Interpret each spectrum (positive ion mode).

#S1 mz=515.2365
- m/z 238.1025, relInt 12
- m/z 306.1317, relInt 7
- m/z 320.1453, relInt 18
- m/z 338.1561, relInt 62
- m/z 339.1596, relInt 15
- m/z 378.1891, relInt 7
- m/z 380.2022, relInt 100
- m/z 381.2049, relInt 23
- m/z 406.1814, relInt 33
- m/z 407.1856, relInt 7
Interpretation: Ion C31H32FN2O4+, likely [M+H]+ of C31H31FN2O4; structure open. (p = 0.83). RT = 6.2 min.
Chance of each structure for C31H31FN2O4 [M+H]+: CC(C)c1c(C(=O)Nc2ccc(O)cc2)c(-c2ccccc2)c(-c2ccc(F)cc2)n1CCCCC(=O)O (in silico) 16% | something else 84%
Annotated peaks: 238.1025: C16H13FN+

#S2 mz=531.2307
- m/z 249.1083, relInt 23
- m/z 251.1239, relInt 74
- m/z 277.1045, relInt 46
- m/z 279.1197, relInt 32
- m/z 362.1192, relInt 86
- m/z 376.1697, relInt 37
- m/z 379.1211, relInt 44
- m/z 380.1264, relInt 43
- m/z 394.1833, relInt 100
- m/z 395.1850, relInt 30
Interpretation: Unassigned. RT = 6.2 min

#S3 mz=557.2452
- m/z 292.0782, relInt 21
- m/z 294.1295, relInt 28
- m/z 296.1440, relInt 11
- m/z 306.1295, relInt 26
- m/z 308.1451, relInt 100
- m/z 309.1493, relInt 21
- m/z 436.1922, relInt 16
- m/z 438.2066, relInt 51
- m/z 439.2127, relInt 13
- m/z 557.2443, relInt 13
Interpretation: Ion C33H34FN2O5+, likely [M+H]+ of C33H33FN2O5; structure open. (p = 0.86). RT = 6.3 min.
Chance of each structure for C33H33FN2O5 [M+H]+: CC(C)C1(C(=O)Nc2ccccc2)C(=O)N(CCC2CC(O)CC(=O)O2)C(c2ccc(F)cc2)=C1c1ccccc1 16% | CC(C)c1c(OC(=O)Nc2ccccc2)c(-c2ccccc2)c(-c2ccc(F)cc2)n1CCC1CC(O)CC(=O)O1 5% | CC(C)c1c(C(=O)Nc2ccccc2)c(-c2ccccc2O)c(-c2ccc(F)cc2)n1CCC1CC(O)CC(=O)O1 (in silico) 3% | something else 76%

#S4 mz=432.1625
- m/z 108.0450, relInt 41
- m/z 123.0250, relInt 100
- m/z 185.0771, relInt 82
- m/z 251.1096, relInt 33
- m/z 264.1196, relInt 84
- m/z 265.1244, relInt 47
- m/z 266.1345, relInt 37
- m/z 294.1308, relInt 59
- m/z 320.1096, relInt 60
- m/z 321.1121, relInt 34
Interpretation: Unassigned. RT = 6.4 min

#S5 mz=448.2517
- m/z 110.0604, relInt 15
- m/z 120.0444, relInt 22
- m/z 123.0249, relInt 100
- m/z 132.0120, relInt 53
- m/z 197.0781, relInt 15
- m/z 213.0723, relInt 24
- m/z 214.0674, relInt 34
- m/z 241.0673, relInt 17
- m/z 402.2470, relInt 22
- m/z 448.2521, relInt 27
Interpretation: Ion formula probably C25H38NO4S+. This scan alone may not settle the call. (p = 0.78). RT = 6.5 min.
Annotated peaks: 448.2521: C25H38NO4S+ (precursor) | 402.2470: C24H36NO2S+ loss of CH2O2 | 213.0723: C17H9+ | 132.0120: C4H6NO2S+ | 120.0444: C7H6NO+ | 110.0604: C6H8NO+

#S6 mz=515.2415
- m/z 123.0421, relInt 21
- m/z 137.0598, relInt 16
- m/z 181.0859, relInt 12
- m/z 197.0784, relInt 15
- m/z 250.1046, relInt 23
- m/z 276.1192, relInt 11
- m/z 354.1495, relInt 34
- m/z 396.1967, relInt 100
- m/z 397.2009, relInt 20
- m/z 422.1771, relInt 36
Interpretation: No confident match or formula. RT = 6.5 min

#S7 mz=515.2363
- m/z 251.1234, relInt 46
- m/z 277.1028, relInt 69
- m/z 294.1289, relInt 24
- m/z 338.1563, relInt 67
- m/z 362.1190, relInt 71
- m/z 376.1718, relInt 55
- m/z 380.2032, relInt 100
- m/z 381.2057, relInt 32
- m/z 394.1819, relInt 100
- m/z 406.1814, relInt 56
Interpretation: Ion formula probably C31H32FN2O4+. (p = 0.59). RT = 6.9 min.
Annotated peaks: 362.1190: C22H17FNO3+ | 251.1234: C18H16F+

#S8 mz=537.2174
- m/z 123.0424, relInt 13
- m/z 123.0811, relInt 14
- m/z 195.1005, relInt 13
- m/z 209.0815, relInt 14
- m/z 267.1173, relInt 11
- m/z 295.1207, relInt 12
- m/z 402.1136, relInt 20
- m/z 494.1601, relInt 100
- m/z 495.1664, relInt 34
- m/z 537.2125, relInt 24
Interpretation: Ion formula probably C31H31FN2NaO4+. Another ion of the same compound would help confirm this. RT = 6.9 min

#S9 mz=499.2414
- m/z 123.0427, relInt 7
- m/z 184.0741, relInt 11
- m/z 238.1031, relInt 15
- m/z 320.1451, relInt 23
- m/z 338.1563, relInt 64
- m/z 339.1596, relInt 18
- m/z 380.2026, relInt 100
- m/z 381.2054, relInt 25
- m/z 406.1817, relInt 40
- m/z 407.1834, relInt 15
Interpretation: [M+H]+ of C31H31FN2O3; best candidate, uncertain: CC(C)c1c(C(=O)Nc2ccccc2)c(-c2ccccc2)c(-c2ccc(F)cc2)n1CCCCC(=O)O. This scan alone may not settle the call. (p = 0.63). RT = 7.0 min.
Chance of each structure for C31H31FN2O3 [M+H]+: CC(C)c1c(C(=O)Nc2ccccc2)c(-c2ccccc2)c(-c2ccc(F)cc2)n1CCCCC(=O)O 63% | something else 37%
Annotated peaks: 238.1031: C16H13FN+

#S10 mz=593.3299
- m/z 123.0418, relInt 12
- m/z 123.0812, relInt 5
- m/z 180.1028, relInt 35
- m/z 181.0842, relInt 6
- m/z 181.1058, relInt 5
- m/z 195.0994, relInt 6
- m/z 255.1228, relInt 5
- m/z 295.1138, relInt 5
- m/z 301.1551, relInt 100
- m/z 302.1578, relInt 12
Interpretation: Ion C33H45N4O6+, likely [M+H]+ of C33H44N4O6; structure open. Likely class: Tetrapyrroles and derivatives. (p = 0.90). RT = 7.2 min.
Chance of each structure for C33H44N4O6 [M+H]+: Urobilinogen, CCC1=C(C)C(Cc2[nH]c(Cc3[nH]c(CC4NC(=O)C(C)=C4CC)c(C)c3CCC(=O)O)c(CCC(=O)O)c2C)NC1=O 30% | something else 70%
Annotated peaks: 301.1551: C17H21N2O3+ | 295.1138: C22H15O+ | 181.0842: C5H13N2O5+ | 180.1028: C10H14NO2+

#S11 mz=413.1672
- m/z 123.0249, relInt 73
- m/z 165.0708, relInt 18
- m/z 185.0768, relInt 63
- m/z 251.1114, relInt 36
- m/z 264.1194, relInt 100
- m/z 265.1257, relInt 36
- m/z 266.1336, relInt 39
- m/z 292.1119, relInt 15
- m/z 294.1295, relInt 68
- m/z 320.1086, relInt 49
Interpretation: Tentative formulas, best first: C23H23F2N2O3+ (score 0.09, explains 97%). RT = 7.2 min

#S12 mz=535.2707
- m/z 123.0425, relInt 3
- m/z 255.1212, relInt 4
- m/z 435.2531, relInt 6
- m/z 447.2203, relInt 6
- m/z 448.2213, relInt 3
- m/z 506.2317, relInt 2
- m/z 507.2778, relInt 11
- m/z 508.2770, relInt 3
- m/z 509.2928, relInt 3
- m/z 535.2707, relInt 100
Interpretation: Precursor loses CO to 507.2778. RT = 8.9 min

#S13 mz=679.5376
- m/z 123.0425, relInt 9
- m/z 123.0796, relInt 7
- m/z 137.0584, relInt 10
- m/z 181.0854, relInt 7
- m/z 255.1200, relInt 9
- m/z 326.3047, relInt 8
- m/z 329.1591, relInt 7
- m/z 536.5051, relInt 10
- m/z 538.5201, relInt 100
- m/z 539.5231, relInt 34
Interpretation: Tentatively the lipid PE-Cer 34:0;O3 (C36H75N2O7P, [M+H]+). This scan alone may not settle the call. (p = 0.58). RT = 9.7 min.
Annotated peaks: 538.5201: C34H68NO3+ | 536.5051: C34H66NO3+ | 326.3047: C20H40NO2+

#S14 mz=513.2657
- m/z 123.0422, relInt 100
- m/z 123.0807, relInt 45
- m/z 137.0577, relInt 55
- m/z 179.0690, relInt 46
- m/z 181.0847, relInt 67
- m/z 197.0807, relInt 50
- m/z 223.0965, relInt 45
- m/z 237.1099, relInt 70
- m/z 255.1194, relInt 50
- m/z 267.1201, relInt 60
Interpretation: Unknown. RT = 9.7 min

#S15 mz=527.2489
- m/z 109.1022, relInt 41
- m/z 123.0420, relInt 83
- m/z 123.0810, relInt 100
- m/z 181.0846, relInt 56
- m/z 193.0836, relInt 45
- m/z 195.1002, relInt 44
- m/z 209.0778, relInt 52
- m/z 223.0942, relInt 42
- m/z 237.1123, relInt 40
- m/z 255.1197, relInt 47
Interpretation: Low-mass fragments fit 109.1022 C8H13+. RT = 10.4 min

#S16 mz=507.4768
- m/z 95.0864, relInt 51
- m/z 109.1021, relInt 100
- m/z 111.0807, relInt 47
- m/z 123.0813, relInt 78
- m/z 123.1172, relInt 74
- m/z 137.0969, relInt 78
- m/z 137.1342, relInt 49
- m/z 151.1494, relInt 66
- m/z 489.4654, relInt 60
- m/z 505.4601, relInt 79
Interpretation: Precursor loses H2O to 489.4654. Low-mass fragments fit 151.1494 C11H19+, 137.1342 C10H17+, 123.1172 C9H15+, 109.1021 C8H13+, 95.0864 C7H11+. RT = 10.4 min

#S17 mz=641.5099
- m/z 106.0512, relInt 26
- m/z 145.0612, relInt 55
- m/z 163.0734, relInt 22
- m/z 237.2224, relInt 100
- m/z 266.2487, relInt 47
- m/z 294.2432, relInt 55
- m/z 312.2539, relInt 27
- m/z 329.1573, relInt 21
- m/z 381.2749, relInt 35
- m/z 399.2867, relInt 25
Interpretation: Ion C36H69N2O7+, likely [M+H]+ of C36H68N2O7; structure open. Likely class: Carboxylic acids and derivatives. (p = 0.98). RT = 10.5 min.
Chance of each structure for C36H68N2O7 [M+H]+: NAGlySer 15:0/16:0, CCCCCCCCCCCCCCC(=O)OC(CCCCCCCC)CCCCCCC(=O)NCC(=O)NC(CO)C(=O)O 23% | CC(C)CCCCCCCCCCCC(=O)OC(CCCCCCCCCCC(C)C)CC(=O)NCC(=O)NC(CO)C(=O)O 18% | Topostin D (D640), CCCCCCCCCCCCCC(CC(=O)NCC(=O)NC(CO)C(=O)O)OC(=O)CCCCCCCCCCCC(C)C 11% | something else 48%
Annotated peaks: 399.2867: C21H39N2O5+ | 381.2749: C21H37N2O4+ | 312.2539: C18H34NO3+ | 294.2432: C18H32NO2+ | 266.2487: C17H32NO+ | 237.2224: C16H29O+ | 163.0734: C5H11N2O4+ | 145.0612: C5H9N2O3+ | 106.0512: C3H8NO3+

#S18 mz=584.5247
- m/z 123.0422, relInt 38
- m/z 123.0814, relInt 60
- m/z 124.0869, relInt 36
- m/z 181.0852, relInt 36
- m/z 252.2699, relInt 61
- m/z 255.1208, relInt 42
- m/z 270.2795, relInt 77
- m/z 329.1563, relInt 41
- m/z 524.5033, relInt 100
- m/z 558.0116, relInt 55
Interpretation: Ion formula probably C35H70NO5+. (p = 0.59). RT = 11.2 min.
Annotated peaks: 524.5033: C33H66NO3+ loss of C2H4O2 | 270.2795: C17H36NO+ | 252.2699: C17H34N+

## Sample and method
Organism listed for the study: Homo sapiens
Acquired on: maXis
Study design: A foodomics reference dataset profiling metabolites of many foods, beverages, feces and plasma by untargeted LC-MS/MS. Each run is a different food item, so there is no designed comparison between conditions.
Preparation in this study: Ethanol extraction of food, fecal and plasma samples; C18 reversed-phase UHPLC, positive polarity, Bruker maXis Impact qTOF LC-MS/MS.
Extract: ethanol
Method: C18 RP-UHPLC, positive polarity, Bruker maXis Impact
Data set: CIAO C18-LC-MS/MS Positive Polarity
